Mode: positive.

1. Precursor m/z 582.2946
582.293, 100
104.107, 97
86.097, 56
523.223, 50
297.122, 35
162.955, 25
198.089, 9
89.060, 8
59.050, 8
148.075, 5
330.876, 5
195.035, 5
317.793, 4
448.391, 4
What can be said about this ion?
Mass differences fit C3H9N to 523.223. Fragments with one fitting formula: 104.107 C5H14NO+, 89.060 C4H9O2+, 86.097 C5H12N+. No confident formula. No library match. Eluted at 185 s.

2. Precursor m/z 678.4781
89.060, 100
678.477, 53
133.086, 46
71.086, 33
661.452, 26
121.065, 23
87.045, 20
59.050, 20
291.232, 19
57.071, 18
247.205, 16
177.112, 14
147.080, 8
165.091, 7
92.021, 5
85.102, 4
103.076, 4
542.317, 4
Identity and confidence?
Mass differences fit NH3 to 661.452. Fragments with one fitting formula: 121.065 C8H9O+, 89.060 C4H9O2+, 87.045 C4H7O2+, 71.086 C5H11+. No confident formula. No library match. Eluted at 185 s.

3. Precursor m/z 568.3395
104.107, 100 [C5H14NO+]
184.073, 99 [C5H15NO4P+]
568.339, 48 [C30H51NO7P+ (precursor)]
86.097, 37 [C5H12N+]
125.000, 14 [C2H6O4P+]
60.082, 8 [C3H10N+]
146.982, 7
508.254, 7
550.330, 5 [C30H49NO6P+ (H2O lost)]
105.111, 5
Identity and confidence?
A weak lead: LPC 22:6, C30H50NO7P, [M+H]+. Eluted at 186 s.

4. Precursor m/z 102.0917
59.050, 100 [C3H7O+ (C2H5N lost)]
61.029, 73
74.097, 50 [C4H12N+ (CO lost)]
60.045, 31 [C2H6NO+ (C3H6 lost)]
53.003, 28
58.066, 22 [C3H8N+ (C2H4O lost)]
102.092, 15 [C5H12NO+ (precursor)]
92.024, 10
60.053, 7
72.081, 7 [C4H10N+ (CH2O lost)]
84.089, 6
What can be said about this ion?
Ion formula probably C5H12NO+. Eluted at 187 s.

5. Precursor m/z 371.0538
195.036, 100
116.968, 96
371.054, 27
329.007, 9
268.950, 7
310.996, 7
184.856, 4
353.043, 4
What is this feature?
Reads as metal adduct ion. Eluted at 190 s.

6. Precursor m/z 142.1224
84.081, 100 [C5H10N+ (C3H6O lost)]
142.123, 68 [C8H16NO+ (precursor)]
58.066, 46 [C3H8N+ (C5H8O lost)]
72.045, 5 [C3H6NO+ (C5H10 lost)]
71.061, 5
83.086, 4 [C6H11+ (C2H5NO lost)]
Identity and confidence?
Likely formula C8H15NO ([M+H]+, ion C8H16NO+). Eluted at 192 s.

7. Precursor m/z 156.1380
58.066, 100 [C3H8N+ (C6H10O lost)]
98.097, 76 [C6H12N+ (C3H6O lost)]
156.138, 51 [C9H18NO+ (precursor)]
96.081, 7 [C6H10N+ (C3H8O lost)]
92.019, 4
Which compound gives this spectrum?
[M+H]+ of C9H17NO; best candidate, uncertain: Triacetonamine, CC1(C)CC(=O)CC(C)(C)N1. Eluted at 192 s.
Ranked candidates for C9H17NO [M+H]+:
Triacetonamine, CC1(C)CC(=O)CC(C)(C)N1: 0.66
none of these: 0.34

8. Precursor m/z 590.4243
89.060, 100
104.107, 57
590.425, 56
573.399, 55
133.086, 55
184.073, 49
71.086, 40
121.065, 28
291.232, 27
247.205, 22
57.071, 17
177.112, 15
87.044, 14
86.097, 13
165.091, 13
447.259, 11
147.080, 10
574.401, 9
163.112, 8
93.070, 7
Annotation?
Mass differences fit NH3 to 573.399. Fragments with one fitting formula: 147.080 C10H11O+, 133.086 C6H13O3+, 121.065 C8H9O+, 104.107 C5H14NO+, 93.070 C7H9+, 89.060 C4H9O2+, 87.044 C4H7O2+, 86.097 C5H12N+, 71.086 C5H11+. Candidate ion formulas, none certain: C31H60NO9+ (score 0.23, explains 81%). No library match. Eluted at 192 s.

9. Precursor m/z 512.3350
104.107, 100 [C5H14NO+]
184.073, 76 [C5H15NO4P+]
512.334, 53 [C24H51NO8P+ (precursor)]
86.097, 27 [C5H12N+]
125.000, 12 [C2H6O4P+]
60.082, 8 [C3H10N+]
494.324, 6
71.086, 6 [C5H11+]
57.071, 5 [C4H9+]
Which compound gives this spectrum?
A weak lead: LPC 16:0;O, C24H50NO8P, [M+H]+. Eluted at 194 s.

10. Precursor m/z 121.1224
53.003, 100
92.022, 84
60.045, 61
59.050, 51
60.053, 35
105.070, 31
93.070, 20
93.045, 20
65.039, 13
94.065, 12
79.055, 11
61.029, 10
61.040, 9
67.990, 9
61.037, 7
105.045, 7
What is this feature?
No confident formula. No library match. Eluted at 194 s.

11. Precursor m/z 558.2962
104.107, 100 [C5H14NO+]
558.293, 47 [C26H50KNO7P+ (precursor)]
86.097, 23 [C5H12N+]
499.221, 20
198.089, 13
92.022, 4
What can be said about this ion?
A weak lead: LPC 18:2, C26H50NO7P, [M+K]+. Eluted at 197 s.

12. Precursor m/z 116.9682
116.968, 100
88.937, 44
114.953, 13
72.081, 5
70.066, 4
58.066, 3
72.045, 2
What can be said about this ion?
Reads as inorganic or metal-containing ion. Eluted at 199 s.

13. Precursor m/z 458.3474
441.321, 100 [C25H45O6+ (NH3 lost)]
89.060, 95
315.180, 80
121.065, 68 [C8H9O+]
71.086, 50 [C5H11+]
133.086, 48
165.091, 33 [C10H13O2+]
247.206, 20 [C17H27O+]
458.348, 19 [C25H48NO6+ (precursor)]
57.071, 17 [C4H9+]
93.070, 13 [C7H9+]
287.237, 12
209.117, 10 [C12H17O3+]
442.323, 9
291.232, 9
119.086, 5 [C9H11+]
147.081, 5 [C10H11O+]
119.049, 4 [C8H7O+]
269.227, 4
95.086, 4 [C7H11+]
What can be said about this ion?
[M+NH4]+ of C25H44O6; a weak lead is CCCCCCC(C)(C)c1ccc(OCCOCCOCCOCCOCCO)cc1 or something close to it. Eluted at 202 s.
Ranked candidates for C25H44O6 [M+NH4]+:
CCCCCCC(C)(C)c1ccc(OCCOCCOCCOCCOCCO)cc1: 0.40
CCCCCCCCCc1ccc(OCCOCCOCCOCCOCCO)cc1: 0.12
CCC(C)CCC(CC)c1ccc(OCCOCCOCCOCCOCCO)cc1: 0.03
none of these: 0.45

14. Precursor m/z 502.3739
89.060, 100
485.347, 98 [C27H49O7+ (NH3 lost)]
121.065, 58 [C8H9O+]
133.086, 53
359.206, 50
71.086, 45 [C5H11+]
361.273, 31
165.091, 30 [C10H13O2+]
247.205, 24
291.232, 23
85.102, 20 [C6H13+]
62.061, 17
57.071, 17 [C4H9+]
93.070, 16 [C7H9+]
86.097, 13
91.055, 12 [C7H7+]
209.117, 12
484.283, 12
177.112, 11
486.350, 11
147.080, 11 [C10H11O+]
67.055, 10 [C5H7+]
Annotation?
[M+NH4]+ of C27H48O7; a weak lead is CCCCCCCCCc1ccc(OCCOCCOCCOCCOCCOCCO)cc1 or something close to it. Eluted at 202 s.
Ranked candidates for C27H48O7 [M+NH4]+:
CCCCCCC(C)(C)c1ccc(OCCOCCOCCOCCOCCOCCO)cc1: 0.21
CCCCCCCCCc1ccc(OCCOCCOCCOCCOCCOCCO)cc1: 0.14
none of these: 0.65

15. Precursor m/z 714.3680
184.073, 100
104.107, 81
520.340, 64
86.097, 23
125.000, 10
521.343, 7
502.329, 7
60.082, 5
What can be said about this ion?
Fragments with one fitting formula: 104.107 C5H14NO+, 86.097 C5H12N+. No confident formula. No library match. Eluted at 203 s.

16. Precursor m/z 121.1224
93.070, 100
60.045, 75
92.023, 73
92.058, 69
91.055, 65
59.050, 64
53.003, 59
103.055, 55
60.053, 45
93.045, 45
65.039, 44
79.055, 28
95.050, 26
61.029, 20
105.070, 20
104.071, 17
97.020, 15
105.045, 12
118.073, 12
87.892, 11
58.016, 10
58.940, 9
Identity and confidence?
No confident formula. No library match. Eluted at 203 s.

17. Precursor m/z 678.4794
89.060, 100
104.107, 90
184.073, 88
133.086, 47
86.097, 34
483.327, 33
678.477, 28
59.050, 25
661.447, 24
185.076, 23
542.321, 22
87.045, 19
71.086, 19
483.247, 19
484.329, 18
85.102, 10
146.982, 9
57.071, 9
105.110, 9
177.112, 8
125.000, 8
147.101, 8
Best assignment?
Fragments with one fitting formula: 133.086 C6H13O3+, 104.107 C5H14NO+, 89.060 C4H9O2+, 87.045 C4H7O2+, 86.097 C5H12N+, 85.102 C6H13+, 71.086 C5H11+, 59.050 C3H7O+. No confident formula. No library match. Eluted at 203 s.

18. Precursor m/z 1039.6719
184.073, 100 [C5H15NO4P+]
104.107, 83 [C5H14NO+]
520.340, 44
1039.672, 40 [C52H101N2O14P2+ (precursor)]
86.097, 25 [C5H12N+]
89.060, 10
125.000, 10 [C2H6O4P+]
521.342, 6
502.328, 5
What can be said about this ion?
Likely the lipid LPC 18:2 (C26H50NO7P, [2M+H]+). This ion alone may not settle the call. Eluted at 204 s.

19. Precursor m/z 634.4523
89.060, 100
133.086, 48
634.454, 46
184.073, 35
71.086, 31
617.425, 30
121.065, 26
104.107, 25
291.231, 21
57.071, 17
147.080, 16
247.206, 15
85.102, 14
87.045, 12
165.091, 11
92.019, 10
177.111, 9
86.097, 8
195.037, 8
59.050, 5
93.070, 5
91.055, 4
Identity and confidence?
Fragments with one fitting formula: 133.086 C6H13O3+, 121.065 C8H9O+, 104.107 C5H14NO+, 89.060 C4H9O2+, 87.045 C4H7O2+, 86.097 C5H12N+, 85.102 C6H13+, 71.086 C5H11+. No confident formula. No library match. Eluted at 205 s.

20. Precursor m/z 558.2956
104.107, 100 [C5H14NO+]
558.292, 46 [C26H50KNO7P+ (precursor)]
86.097, 26 [C5H12N+]
499.223, 17 [C23H41KO7P+ (C3H9N lost)]
198.089, 6
Which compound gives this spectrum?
A weak lead: LPC 18:2, C26H50NO7P, [M+K]+. Eluted at 205 s.

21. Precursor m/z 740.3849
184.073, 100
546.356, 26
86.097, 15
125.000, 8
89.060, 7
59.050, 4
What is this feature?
Fragments with one fitting formula: 89.060 C4H9O2+, 86.097 C5H12N+. No confident formula. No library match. Eluted at 206 s.

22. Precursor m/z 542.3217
104.107, 100 [C5H14NO+]
542.321, 57 [C26H50NNaO7P+ (precursor)]
483.248, 52 [C23H41NaO7P+ (C3H9N lost)]
146.982, 23 [C2H5NaO4P+]
86.097, 21 [C5H12N+]
337.274, 6 [C21H37O3+]
484.252, 5
What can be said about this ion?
Likely formula C26H50NO7P ([M+Na]+, ion C26H50NNaO7P+). Eluted at 207 s.

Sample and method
Species: Homo sapiens
Acquired on: Q-Exactive MS
Study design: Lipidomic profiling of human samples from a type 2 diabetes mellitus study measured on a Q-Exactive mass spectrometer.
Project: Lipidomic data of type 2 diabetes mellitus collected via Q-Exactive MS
